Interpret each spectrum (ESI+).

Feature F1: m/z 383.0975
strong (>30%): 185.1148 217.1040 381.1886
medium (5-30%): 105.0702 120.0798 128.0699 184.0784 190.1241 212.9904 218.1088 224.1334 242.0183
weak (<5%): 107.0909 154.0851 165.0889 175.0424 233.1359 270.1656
Tentative composition C17H24BrN2O3+. A better scan would help confirm this. Much of the strong signal is not assigned to this ion. RT 2.9 min.

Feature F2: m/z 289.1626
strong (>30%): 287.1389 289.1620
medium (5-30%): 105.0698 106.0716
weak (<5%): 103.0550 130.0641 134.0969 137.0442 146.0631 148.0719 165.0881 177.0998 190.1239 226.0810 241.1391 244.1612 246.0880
Small ions: 134.0969 C9H12N+, 105.0698 C8H9+, 103.0550 C8H7+. RT 2.7 min.

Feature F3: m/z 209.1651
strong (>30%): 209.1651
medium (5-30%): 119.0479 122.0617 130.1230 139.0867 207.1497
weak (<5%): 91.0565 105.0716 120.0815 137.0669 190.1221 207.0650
Likely formula C12H20N2O ([M+H]+, ion C12H21N2O+). RT 2.7 min.
Peak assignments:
120.0815 = C8H10N+
130.1230 = C7H16NO+
139.0867 = C7H11N2O+
209.1651 = C12H21N2O+ precursor

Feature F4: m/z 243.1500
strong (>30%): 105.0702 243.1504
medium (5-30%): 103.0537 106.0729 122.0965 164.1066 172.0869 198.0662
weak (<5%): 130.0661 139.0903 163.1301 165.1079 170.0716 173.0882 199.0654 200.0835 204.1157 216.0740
Likely formula C15H18N2O ([M+H]+, ion C15H19N2O+). A better scan would help confirm this. RT 2.8 min.
Peak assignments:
103.0537 = C8H7+
105.0702 = C8H9+
122.0965 = C8H12N+
130.0661 = C9H8N+
164.1066 = C10H14NO+
243.1504 = C15H19N2O+ precursor

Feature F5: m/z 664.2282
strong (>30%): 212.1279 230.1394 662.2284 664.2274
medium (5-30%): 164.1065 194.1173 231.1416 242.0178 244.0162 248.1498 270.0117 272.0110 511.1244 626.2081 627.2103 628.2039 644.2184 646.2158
Precursor loses H2O to 646.2158, HF to 644.2184, 2 H2O to 628.2039. RT 2.8 min.

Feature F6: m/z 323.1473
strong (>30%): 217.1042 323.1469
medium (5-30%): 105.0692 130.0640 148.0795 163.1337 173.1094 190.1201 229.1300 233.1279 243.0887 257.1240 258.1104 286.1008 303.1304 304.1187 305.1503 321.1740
Small ions: 163.1337 C8H19O3+, 105.0692 C8H9+. RT 2.8 min.

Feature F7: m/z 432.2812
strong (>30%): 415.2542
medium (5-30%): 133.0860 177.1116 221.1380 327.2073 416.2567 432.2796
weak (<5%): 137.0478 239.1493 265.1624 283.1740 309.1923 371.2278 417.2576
[M+NH4]+ of C18H38O10, probably Nonaethylene glycol, OCCOCCOCCOCCOCCOCCOCCOCCOCCO. Likely class: Organooxygen compounds. RT 2.7 min.
Peak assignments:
133.0860 = C6H13O3+ from *CCOCCOCCO
177.1116 = C8H17O4+ from *CCOCCOCCOCCO
221.1380 = C10H21O5+ from *CCOCCOCCOCCOCCO
283.1740 = C12H27O7+ from *OCCOCCOCCOCCOCCOCCO
371.2278 = C16H35O9+ from *OCCOCCOCCOCCOCCOCCOCCOCCO
415.2542 = C18H39O10+
432.2796 = C18H42NO10+ precursor
Chance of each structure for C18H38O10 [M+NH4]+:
Nonaethylene glycol, OCCOCCOCCOCCOCCOCCOCCOCCOCCO, p=84%
not listed, p=16%

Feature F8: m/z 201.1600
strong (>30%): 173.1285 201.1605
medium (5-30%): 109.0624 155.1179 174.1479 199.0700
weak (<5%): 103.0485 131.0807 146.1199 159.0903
Likely formula C10H20N2O2 ([M+H]+, ion C10H21N2O2+). RT 2.7 min.
Peak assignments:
131.0807 = C5H11N2O2+
155.1179 = C8H15N2O+
173.1285 = C8H17N2O2+
174.1479 = C9H20NO2+
201.1605 = C10H21N2O2+ precursor

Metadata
Species: Cyanobacteria
Acquired on: maXis
Project: Cyanobacteria Plate 32 33 34
Repository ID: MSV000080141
